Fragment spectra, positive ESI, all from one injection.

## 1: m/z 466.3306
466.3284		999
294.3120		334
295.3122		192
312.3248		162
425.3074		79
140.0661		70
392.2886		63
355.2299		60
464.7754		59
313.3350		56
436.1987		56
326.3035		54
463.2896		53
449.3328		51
Ion formula C23H49NO6P+; adduct and structure open. This scan alone may not settle the call. Elutes at 8.3 min.

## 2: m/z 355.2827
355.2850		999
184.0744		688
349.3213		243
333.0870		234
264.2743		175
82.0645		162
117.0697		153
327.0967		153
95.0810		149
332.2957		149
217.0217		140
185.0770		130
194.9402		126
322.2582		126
Small ions: 117.0697 C9H9+, 82.0645 C5H8N+. Formula: undetermined. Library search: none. Elutes at 8.7 min.

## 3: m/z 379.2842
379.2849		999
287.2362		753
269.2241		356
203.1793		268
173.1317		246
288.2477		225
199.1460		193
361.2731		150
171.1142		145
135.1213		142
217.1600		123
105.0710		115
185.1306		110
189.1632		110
C23H39O4+; most likely C23H38O4 as [M+H]+. No structure assigned. Elutes at 8.8 min.

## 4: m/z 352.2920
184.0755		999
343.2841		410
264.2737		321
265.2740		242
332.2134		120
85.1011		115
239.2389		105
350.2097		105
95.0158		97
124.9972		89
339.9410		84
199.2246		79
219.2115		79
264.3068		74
Small ions: 85.1011 C6H13+. Formula: undetermined. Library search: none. Elutes at 8.3 min.

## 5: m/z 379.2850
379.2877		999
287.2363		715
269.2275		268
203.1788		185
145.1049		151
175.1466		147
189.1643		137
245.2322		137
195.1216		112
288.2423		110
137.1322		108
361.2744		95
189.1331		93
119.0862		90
Precursor loses H2O to 361.2744. Small ions: 137.1322 C10H17+. Formula: undetermined. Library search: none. Elutes at 8.8 min.

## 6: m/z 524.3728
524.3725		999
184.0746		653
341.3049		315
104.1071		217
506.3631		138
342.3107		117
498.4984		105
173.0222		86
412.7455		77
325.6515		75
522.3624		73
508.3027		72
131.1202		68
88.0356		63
Ion formula probably C26H55NO7P+. Class: Glycerophospholipids. Elutes at 8.3 min.
Assigned peaks: 524.3725 precursor; 341.3049 C21H41O3+; 184.0746 C12H10NO+; 104.1071 C5H14NO+

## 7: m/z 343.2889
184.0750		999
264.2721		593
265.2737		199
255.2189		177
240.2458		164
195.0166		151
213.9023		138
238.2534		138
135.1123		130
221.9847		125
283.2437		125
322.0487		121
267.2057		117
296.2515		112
Small ions: 135.1123 C5H15N2O2+. Formula: undetermined. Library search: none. Elutes at 8.5 min.

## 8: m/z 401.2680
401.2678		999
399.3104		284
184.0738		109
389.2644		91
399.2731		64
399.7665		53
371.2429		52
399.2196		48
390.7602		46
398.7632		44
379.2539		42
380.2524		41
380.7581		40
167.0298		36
Formula: undetermined. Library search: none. Elutes at 8.8 min.

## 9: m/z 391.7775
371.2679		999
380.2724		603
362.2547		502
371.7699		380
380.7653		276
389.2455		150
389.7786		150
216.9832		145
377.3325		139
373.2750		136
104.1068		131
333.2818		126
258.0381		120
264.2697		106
Precursor loses HF to 371.7699. Small ions: 104.1068 C5H14NO+. Formula: undetermined. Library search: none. Elutes at 8.7 min.

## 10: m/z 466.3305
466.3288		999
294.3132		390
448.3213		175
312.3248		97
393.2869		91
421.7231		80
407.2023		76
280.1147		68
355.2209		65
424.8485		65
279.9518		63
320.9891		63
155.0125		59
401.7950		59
Ion formula C23H49NO6P+; adduct and structure open. This scan alone may not settle the call. Elutes at 8.4 min.

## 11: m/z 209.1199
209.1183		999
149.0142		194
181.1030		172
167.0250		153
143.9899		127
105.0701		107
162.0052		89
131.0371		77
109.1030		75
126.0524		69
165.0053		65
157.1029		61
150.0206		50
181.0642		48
Formula: undetermined. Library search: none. Elutes at 8.8 min.

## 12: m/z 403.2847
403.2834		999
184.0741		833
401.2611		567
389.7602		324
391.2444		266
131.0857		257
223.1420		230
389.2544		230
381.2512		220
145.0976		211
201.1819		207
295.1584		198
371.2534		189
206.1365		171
Small ions: 131.0857 C10H11+. Formula: undetermined. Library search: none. Elutes at 8.7 min.

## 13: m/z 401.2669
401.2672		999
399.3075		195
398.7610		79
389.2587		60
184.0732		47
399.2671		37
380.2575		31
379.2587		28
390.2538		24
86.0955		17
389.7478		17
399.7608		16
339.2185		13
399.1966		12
Ion formula probably C23H38NaO4+. Another ion of the same compound would help confirm this. Elutes at 8.8 min.

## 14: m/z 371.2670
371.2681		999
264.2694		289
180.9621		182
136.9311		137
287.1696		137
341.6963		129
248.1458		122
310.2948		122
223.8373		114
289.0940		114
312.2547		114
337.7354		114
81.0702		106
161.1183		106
Small ions: 81.0702 C6H9+. Formula: undetermined. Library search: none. Elutes at 8.6 min.

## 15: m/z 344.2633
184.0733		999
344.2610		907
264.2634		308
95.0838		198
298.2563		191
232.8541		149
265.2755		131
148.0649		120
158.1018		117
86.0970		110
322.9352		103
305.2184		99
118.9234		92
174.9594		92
Precursor loses CH2O2 to 298.2563. Formula: undetermined. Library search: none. Elutes at 8.4 min.

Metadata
Organism or sample type: Mus musculus
Instrument: maXis
Study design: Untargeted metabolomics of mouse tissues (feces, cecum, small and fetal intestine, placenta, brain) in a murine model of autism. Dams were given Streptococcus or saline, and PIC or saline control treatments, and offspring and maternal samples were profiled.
Material: fetal intestine
Treatment: Streptococcus with saline
Study: CalTech murine model autism study
